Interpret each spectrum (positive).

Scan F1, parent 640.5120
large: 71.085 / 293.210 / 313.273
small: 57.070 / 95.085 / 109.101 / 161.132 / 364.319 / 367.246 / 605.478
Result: Tentative composition C37H70NO7+. It comes off at 596 s.
Peak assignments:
m/z 57.070 C4H9+
m/z 71.085 C5H11+
m/z 95.085 C7H11+
m/z 109.101 C8H13+
m/z 161.132 C12H17+
m/z 293.210 C18H29O3+
m/z 313.273 C19H37O3+
m/z 364.319 C23H42NO2+
m/z 367.246 C21H35O5+
m/z 605.478 C37H65O6+ (H2O + NH3 lost)

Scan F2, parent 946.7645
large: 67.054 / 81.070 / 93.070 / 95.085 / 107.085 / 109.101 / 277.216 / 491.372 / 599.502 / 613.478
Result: Tentative composition C57H104NO9+. It comes off at 597 s.
Peak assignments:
m/z 67.054 C5H7+
m/z 81.070 C6H9+
m/z 93.070 C7H9+
m/z 95.085 C7H11+
m/z 107.085 C8H11+
m/z 109.101 C8H13+
m/z 277.216 C18H29O2+
m/z 491.372 C30H51O5+
m/z 599.502 C39H67O4+

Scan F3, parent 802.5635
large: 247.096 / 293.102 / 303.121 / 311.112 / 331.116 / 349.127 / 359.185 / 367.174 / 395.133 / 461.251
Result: Unassigned. It comes off at 597 s.

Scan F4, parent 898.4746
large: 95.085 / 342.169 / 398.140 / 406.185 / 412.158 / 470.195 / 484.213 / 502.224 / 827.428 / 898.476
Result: By mass alone: 95.085 C7H11+. It comes off at 598 s.

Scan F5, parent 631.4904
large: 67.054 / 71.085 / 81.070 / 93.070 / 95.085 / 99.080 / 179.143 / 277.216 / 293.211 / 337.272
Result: Tentative composition C39H67O6+. It comes off at 599 s.
Peak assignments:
m/z 67.054 C5H7+
m/z 71.085 C5H11+
m/z 81.070 C6H9+
m/z 93.070 C7H9+
m/z 95.085 C7H11+
m/z 99.080 C6H11O+
m/z 179.143 C12H19O+
m/z 277.216 C18H29O2+
m/z 293.211 C18H29O3+
m/z 337.272 C21H37O3+

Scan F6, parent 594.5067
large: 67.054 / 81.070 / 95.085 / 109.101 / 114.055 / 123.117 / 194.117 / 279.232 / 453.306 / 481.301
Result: Tentative composition C36H68NO5+. It comes off at 599 s.
Peak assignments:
m/z 67.054 C5H7+
m/z 81.070 C6H9+
m/z 95.085 C7H11+
m/z 109.101 C8H13+
m/z 123.117 C9H15+
m/z 194.117 C11H16NO2+
m/z 279.232 C18H31O2+

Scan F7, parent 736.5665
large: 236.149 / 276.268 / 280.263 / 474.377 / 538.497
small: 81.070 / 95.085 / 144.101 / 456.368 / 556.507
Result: C43H78NO8+; most likely C43H77NO8 as [M+H]+. No structure assigned. It comes off at 600 s.
Peak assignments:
m/z 81.070 C6H9+
m/z 95.085 C7H11+
m/z 144.101 C7H14NO2+
m/z 236.149 C10H22NO5+
m/z 276.268 C19H34N+
m/z 280.263 C18H34NO+
m/z 456.368 C26H50NO5+
m/z 474.377 C26H52NO6+
m/z 538.497 C37H64NO+
m/z 556.507 C37H66NO2+

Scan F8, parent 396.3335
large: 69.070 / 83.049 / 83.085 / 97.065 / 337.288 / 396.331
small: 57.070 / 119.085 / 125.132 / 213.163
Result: By mass alone: 125.132 C9H17+, 119.085 C9H11+, 97.065 C6H9O+, 83.085 C6H11+, 83.049 C5H7O+, 69.070 C5H9+, 57.070 C4H9+. It comes off at 600 s.

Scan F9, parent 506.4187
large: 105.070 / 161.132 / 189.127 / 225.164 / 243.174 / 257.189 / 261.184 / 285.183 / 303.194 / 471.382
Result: Tentative composition C31H56NO4+. It comes off at 602 s.
Peak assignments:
m/z 105.070 C8H9+
m/z 161.132 C12H17+
m/z 189.127 C13H17O+
m/z 225.164 C17H21+
m/z 243.174 C17H23O+
m/z 257.189 C18H25O+
m/z 261.184 C17H25O2+
m/z 471.382 C31H51O3+ (H2O + NH3 lost)

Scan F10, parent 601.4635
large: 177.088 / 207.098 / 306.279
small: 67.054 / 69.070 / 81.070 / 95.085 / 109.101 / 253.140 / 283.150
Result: By mass alone: 109.101 C8H13+, 95.085 C7H11+, 81.070 C6H9+, 69.070 C5H9+, 67.054 C5H7+. It comes off at 602 s.

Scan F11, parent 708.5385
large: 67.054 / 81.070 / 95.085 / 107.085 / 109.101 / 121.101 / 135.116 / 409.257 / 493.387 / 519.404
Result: Tentative composition C41H74NO8+. It comes off at 603 s.
Peak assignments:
m/z 67.054 C5H7+
m/z 81.070 C6H9+
m/z 95.085 C7H11+
m/z 107.085 C8H11+
m/z 109.101 C8H13+
m/z 121.101 C9H13+
m/z 135.116 C10H15+
m/z 409.257 C23H37O6+
m/z 493.387 C30H53O5+
m/z 519.404 C32H55O5+

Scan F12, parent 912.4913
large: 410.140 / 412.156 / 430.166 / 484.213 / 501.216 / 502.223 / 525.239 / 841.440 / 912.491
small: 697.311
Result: Tentative composition C46H74NO17+. This ion alone may not settle the call. It comes off at 603 s.
Peak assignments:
m/z 410.140 C16H26O12+•
m/z 501.216 C20H37O14+
m/z 525.239 C19H41O16+
m/z 697.311 C30H51NO17+•
m/z 841.440 C42H67NO16+•
m/z 912.491 precursor

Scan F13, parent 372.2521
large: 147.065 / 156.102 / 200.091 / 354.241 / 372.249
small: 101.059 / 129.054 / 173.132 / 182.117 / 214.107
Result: Mass differences fit H2O to 354.241. By mass alone: 173.132 C13H17+, 156.102 C8H14NO2+, 147.065 C6H11O4+, 129.054 C6H9O3+, 101.059 C5H9O2+. It comes off at 604 s.

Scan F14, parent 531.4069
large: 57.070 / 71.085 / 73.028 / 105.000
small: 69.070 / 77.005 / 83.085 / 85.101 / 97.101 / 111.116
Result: [M+H]+ of C30H58O5S; probably CCCCCCCCCCCCOC(=O)CCSCCC(=O)OCCCCCCC(O)CCCCC or a near isomer. Class: Carboxylic acids and derivatives. It comes off at 605 s.
Peak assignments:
m/z 57.070 C4H9+
m/z 69.070 C5H9+
m/z 71.085 C5H11+
m/z 73.028 C3H5O2+
m/z 77.005 C2H5OS+
m/z 83.085 C6H11+
m/z 85.101 C6H13+
m/z 97.101 C7H13+
m/z 105.000 C3H5O2S+
m/z 111.116 C8H15+
Candidates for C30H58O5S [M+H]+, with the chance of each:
Didodecyl 3,3'-sulphinylbispropionate, CCCCCCCCCCCCOC(=O)CC[S+]([O-])CCC(=O)OCCCCCCCCCCCC (0.30)
CCCCCCCCCCCCOC(=O)CCSCCC(=O)OCCCCCCC(O)CCCCC (0.05)
CCCCCCCCCCCCOC(=O)CCSCC(O)C(=O)OCCCCCCCCCCCC (0.04)
CC(C)CCCCCCCCCOC(=O)CC[S+]([O-])CCC(=O)OCCCCCCCCCC(C)C (in silico) (0.03)
CCCCCCCCCCCCOC(=O)CCSCCC(=O)OCCCCCCCCCCCCO (in silico) (0.03)
not listed (0.55)

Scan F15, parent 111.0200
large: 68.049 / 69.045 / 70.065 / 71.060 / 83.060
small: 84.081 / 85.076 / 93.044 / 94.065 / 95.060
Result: Unassigned. It comes off at 606 s.

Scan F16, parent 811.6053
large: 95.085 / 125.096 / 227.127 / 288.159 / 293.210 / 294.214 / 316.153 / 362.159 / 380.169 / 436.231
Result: By mass alone: 125.096 C8H13O+, 95.085 C7H11+. It comes off at 606 s.

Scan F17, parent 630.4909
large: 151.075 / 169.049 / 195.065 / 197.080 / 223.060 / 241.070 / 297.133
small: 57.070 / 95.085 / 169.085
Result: C35H68NO8+; most likely C35H64O8 as [M+NH4]+. No structure assigned. It comes off at 606 s.
Peak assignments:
m/z 57.070 C4H9+
m/z 95.085 C7H11+
m/z 151.075 C9H11O2+
m/z 169.049 C8H9O4+
m/z 169.085 C9H13O3+
m/z 195.065 C10H11O4+
m/z 197.080 C10H13O4+
m/z 223.060 C11H11O5+
m/z 241.070 C11H13O6+
m/z 297.133 C15H21O6+

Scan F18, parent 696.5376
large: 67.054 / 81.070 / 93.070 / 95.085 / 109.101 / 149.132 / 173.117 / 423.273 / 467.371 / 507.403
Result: Tentative composition C40H74NO8+. It comes off at 607 s.
Peak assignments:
m/z 67.054 C5H7+
m/z 81.070 C6H9+
m/z 93.070 C7H9+
m/z 95.085 C7H11+
m/z 109.101 C8H13+
m/z 149.132 C11H17+
m/z 173.117 C9H17O3+
m/z 423.273 C24H39O6+
m/z 467.371 C28H51O5+
m/z 507.403 C31H55O5+

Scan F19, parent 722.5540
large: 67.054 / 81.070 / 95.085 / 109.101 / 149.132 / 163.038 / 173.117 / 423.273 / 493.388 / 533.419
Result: Tentative composition C42H76NO8+. It comes off at 609 s.
Peak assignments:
m/z 67.054 C5H7+
m/z 81.070 C6H9+
m/z 95.085 C7H11+
m/z 109.101 C8H13+
m/z 149.132 C11H17+
m/z 163.038 C9H7O3+
m/z 173.117 C9H17O3+
m/z 423.273 C24H39O6+
m/z 493.388 C30H53O5+
m/z 533.419 C33H57O5+

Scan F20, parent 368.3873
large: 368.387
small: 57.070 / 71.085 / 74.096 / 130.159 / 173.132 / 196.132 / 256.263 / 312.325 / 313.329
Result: [M+H]+ of C24H49NO; a weak lead is N,N-dibutylhexadecanamide, CCCCCCCCCCCCCCCC(=O)N(CCCC)CCCC or something close to it. Class: Fatty Acyls. It comes off at 610 s.
Peak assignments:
m/z 57.070 C4H9+
m/z 71.085 C5H11+
m/z 74.096 C4H12N+
m/z 130.159 C8H20N+
m/z 256.263 C16H34NO+
m/z 312.325 C20H42NO+ (C4H8 lost)
m/z 368.387 precursor
Candidates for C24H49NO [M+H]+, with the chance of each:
N,N-dibutylhexadecanamide, CCCCCCCCCCCCCCCC(=O)N(CCCC)CCCC (0.51)
not listed (0.49)

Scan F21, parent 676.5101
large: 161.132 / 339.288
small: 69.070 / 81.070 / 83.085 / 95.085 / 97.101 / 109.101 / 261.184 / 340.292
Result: By mass alone: 161.132 C12H17+, 109.101 C8H13+, 97.101 C7H13+, 95.085 C7H11+, 83.085 C6H11+, 81.070 C6H9+, 69.070 C5H9+. Candidate ion formulas, none certain: C38H71NNaO7+ (score 0.10, explains 95%). It comes off at 610 s.

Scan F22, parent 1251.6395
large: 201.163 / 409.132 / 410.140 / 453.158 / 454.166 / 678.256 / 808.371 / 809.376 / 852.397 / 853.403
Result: No annotation. It comes off at 611 s.

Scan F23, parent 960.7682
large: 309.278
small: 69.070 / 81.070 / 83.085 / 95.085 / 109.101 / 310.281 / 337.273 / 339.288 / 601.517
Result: By mass alone: 95.085 C7H11+, 83.085 C6H11+, 81.070 C6H9+. It comes off at 611 s.

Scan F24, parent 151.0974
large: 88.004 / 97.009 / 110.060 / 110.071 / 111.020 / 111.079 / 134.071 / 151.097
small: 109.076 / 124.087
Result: Tentative composition C7H11N4+. It comes off at 612 s.
Peak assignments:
m/z 109.076 C6H9N2+ (CH2N2 lost)
m/z 110.071 C5H8N3+ (C2H3N lost)
m/z 124.087 C6H10N3+ (HCN lost)
m/z 134.071 C7H8N3+ (NH3 lost)
m/z 151.097 precursor

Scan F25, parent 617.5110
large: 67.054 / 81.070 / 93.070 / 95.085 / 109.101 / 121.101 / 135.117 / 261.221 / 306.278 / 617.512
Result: Tentative composition C39H69O5+. It comes off at 612 s.
Peak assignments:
m/z 67.054 C5H7+
m/z 81.070 C6H9+
m/z 93.070 C7H9+
m/z 95.085 C7H11+
m/z 109.101 C8H13+
m/z 121.101 C9H13+
m/z 135.117 C10H15+
m/z 261.221 C18H29O+
m/z 617.512 precursor

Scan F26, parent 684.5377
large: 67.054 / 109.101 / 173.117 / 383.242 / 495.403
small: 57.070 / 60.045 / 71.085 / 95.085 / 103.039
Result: Tentative composition C39H74NO8+. It comes off at 613 s.
Peak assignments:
m/z 57.070 C4H9+
m/z 67.054 C5H7+
m/z 71.085 C5H11+
m/z 95.085 C7H11+
m/z 103.039 C4H7O3+
m/z 109.101 C8H13+
m/z 173.117 C9H17O3+
m/z 383.242 C21H35O6+
m/z 495.403 C30H55O5+

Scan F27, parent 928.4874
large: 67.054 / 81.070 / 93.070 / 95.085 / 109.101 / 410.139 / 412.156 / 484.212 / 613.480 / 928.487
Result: By mass alone: 109.101 C8H13+, 95.085 C7H11+, 93.070 C7H9+, 81.070 C6H9+, 67.054 C5H7+. It comes off at 614 s.

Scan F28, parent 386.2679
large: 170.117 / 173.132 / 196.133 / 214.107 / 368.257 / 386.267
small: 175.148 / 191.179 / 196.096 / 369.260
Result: C24H36NO3+; most likely C24H35NO3 as [M+H]+. No structure assigned. It comes off at 614 s.
Peak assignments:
m/z 170.117 C9H16NO2+
m/z 173.132 C13H17+
m/z 175.148 C13H19+
m/z 191.179 C14H23+
m/z 196.096 C10H14NO3+
m/z 196.133 C11H18NO2+
m/z 368.257 C24H34NO2+ (H2O lost)
m/z 386.267 precursor

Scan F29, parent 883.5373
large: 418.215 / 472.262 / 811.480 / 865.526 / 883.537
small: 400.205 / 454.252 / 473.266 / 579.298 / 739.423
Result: Mass differences fit H2O to 865.526. It comes off at 615 s.

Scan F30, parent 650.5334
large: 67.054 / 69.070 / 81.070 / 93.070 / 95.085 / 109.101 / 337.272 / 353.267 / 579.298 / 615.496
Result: Tentative composition C39H72NO6+. It comes off at 615 s.
Peak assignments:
m/z 67.054 C5H7+
m/z 69.070 C5H9+
m/z 81.070 C6H9+
m/z 93.070 C7H9+
m/z 95.085 C7H11+
m/z 109.101 C8H13+
m/z 337.272 C21H37O3+
m/z 353.267 C21H37O4+
m/z 615.496 C39H67O5+ (H2O + NH3 lost)

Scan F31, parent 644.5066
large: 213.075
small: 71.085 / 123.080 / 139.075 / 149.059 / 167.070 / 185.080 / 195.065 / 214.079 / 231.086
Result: C36H70NO8+; most likely C36H66O8 as [M+NH4]+. No structure assigned. It comes off at 616 s.
Peak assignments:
m/z 71.085 C5H11+
m/z 139.075 C8H11O2+
m/z 149.059 C9H9O2+
m/z 167.070 C9H11O3+
m/z 185.080 C9H13O4+
m/z 195.065 C10H11O4+
m/z 213.075 C10H13O5+
m/z 231.086 C10H15O6+

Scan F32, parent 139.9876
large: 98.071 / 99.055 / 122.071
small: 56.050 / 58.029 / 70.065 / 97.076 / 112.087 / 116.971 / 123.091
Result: Unknown. It comes off at 616 s.

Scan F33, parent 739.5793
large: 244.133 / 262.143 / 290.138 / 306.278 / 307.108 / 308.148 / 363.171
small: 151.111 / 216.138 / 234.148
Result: By mass alone: 151.111 C10H15O+. It comes off at 619 s.

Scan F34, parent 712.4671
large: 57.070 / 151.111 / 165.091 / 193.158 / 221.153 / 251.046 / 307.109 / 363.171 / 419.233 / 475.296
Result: By mass alone: 151.111 C10H15O+, 57.070 C4H9+. Candidate ion formulas, none certain: C42H67NO6P+ (score 0.24, explains 94%). It comes off at 620 s.

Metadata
Sample origin: Alternaria
Mass spectrometer: Q Exactive
Sample: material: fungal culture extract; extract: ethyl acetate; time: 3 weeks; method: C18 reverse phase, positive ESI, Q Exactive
Dataset: Chemical and Genetic Fungal Diversity
Keywords: LCMS, ALTERNARIA
Repository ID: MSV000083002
